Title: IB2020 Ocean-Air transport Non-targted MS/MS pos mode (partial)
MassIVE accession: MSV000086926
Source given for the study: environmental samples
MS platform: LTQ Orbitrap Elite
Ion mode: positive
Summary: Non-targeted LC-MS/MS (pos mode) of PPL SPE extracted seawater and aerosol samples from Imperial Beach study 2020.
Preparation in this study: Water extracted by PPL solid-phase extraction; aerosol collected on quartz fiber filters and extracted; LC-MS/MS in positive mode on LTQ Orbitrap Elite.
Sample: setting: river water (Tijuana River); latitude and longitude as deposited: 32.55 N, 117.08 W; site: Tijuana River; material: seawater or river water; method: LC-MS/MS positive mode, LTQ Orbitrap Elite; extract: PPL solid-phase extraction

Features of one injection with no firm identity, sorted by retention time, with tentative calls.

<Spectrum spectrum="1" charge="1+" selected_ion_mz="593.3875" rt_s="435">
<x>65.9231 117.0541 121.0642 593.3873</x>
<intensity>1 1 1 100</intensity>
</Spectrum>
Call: Likely formula C28H58O11 ([M+Na]+, ion C28H58NaO11+). This ion alone may not settle the call. Estimated probability 0.81.
Peak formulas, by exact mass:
  117.0541 = C5H9O3+
  121.0642 = C8H9O+
  593.3873 = C28H58NaO11+ precursor

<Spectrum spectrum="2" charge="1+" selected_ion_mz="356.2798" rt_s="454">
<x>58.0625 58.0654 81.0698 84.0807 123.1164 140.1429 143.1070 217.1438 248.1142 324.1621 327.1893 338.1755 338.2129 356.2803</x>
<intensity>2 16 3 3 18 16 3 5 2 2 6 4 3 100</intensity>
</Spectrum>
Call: Tentative formulas, best first: C20H38NO4+ (44% of fragment height). If C20H38NO4+: fragments: 140.1429 C9H18N+, 123.1164 C9H15+, 84.0807 C5H10N+, 81.0698 C6H9+, 58.0654 C3H8N+.

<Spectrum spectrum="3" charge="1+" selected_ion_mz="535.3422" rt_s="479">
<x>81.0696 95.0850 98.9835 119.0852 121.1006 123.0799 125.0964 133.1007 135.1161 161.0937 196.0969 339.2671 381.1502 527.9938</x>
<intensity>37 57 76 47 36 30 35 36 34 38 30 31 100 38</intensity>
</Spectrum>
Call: Fragments with one fitting formula: 135.1161 C10H15+, 123.0799 C8H11O+, 121.1006 C9H13+, 119.0852 C9H11+, 95.0850 C7H11+, 81.0696 C6H9+.

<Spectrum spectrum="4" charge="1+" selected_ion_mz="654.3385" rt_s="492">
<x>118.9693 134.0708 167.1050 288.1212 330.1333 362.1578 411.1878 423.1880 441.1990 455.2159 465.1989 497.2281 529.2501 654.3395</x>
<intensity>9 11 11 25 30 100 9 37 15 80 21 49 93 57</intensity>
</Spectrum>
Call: Fragments with one fitting formula: 134.0708 C7H8N3+.

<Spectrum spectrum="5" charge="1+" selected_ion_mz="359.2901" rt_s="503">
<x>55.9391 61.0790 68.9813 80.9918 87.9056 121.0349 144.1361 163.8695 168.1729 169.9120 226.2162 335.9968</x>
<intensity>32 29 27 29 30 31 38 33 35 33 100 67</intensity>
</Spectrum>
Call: Tentative composition C19H39N2O4+. A better scan would help confirm this.

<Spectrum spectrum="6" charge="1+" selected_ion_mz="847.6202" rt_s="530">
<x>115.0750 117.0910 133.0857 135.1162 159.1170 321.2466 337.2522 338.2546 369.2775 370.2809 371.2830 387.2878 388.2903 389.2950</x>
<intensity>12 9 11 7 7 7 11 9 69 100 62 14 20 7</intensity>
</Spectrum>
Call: Tentative composition C50H85O10+. The selected precursor is its M+2 isotope peak.

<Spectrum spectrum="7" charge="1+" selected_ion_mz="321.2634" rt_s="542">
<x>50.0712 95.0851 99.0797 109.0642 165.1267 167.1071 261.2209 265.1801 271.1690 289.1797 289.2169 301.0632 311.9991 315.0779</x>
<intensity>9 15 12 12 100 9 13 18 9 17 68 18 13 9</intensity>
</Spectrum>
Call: The ion is C17H37O5+. A better scan would help confirm this.

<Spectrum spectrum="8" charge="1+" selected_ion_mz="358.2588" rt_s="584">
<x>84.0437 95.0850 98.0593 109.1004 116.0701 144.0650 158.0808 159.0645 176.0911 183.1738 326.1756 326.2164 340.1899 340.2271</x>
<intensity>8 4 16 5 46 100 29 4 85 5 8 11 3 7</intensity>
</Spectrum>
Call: Likely formula C19H35NO5 ([M+H]+, ion C19H36NO5+). Class: Carboxylic acids and derivatives. Estimated probability 0.96.
Possible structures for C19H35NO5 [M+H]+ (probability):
  dimethyl (2S)-2-(dodecanoylamino)pentanedioate, CCCCCCCCCCCC(=O)NC(CCC(=O)OC)C(=O)OC (0.30)
  not listed (0.70)
Peak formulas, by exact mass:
  84.0437 = C4H6NO+
  95.0850 = C7H11+
  98.0593 = C5H8NO+
  109.1004 = C8H13+
  116.0701 = C5H10NO2+
  144.0650 = C6H10NO3+
  158.0808 = C7H12NO3+
  159.0645 = C7H11O4+
  176.0911 = C7H14NO4+
  183.1738 = C12H23O+

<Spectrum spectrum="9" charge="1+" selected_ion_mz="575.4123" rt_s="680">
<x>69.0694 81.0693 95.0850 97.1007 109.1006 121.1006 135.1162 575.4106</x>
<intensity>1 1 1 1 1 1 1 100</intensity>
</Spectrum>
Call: Likely formula C29H60O9 ([M+Na]+, ion C29H60NaO9+). This ion alone may not settle the call. Estimated probability 0.80.
Peak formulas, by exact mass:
  69.0694 = C5H9+
  81.0693 = C6H9+
  95.0850 = C7H11+
  97.1007 = C7H13+
  109.1006 = C8H13+
  121.1006 = C9H13+
  135.1162 = C10H15+
  575.4106 = C29H60NaO9+ precursor

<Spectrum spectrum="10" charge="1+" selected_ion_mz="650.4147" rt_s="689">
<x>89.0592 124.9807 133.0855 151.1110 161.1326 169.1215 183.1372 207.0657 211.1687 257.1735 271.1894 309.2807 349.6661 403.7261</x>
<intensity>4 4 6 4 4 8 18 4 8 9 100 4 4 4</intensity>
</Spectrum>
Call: Fragments with one fitting formula: 169.1215 C10H17O2+.

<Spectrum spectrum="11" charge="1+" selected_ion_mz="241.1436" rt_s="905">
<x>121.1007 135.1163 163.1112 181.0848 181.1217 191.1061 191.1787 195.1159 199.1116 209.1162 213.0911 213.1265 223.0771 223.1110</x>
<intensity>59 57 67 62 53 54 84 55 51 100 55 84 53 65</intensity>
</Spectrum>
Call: Likely formula C13H20O4 ([M+H]+, ion C13H21O4+). Estimated probability 0.79.
Peak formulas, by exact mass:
  121.1007 = C9H13+
  135.1163 = C10H15+
  163.1112 = C11H15O+ (C2H6O3 lost)
  181.0848 = C10H13O3+ (C3H8O lost)
  181.1217 = C11H17O2+ (C2H4O2 lost)
  191.1061 = C12H15O2+ (CH6O2 lost)
  209.1162 = C12H17O3+ (CH4O lost)
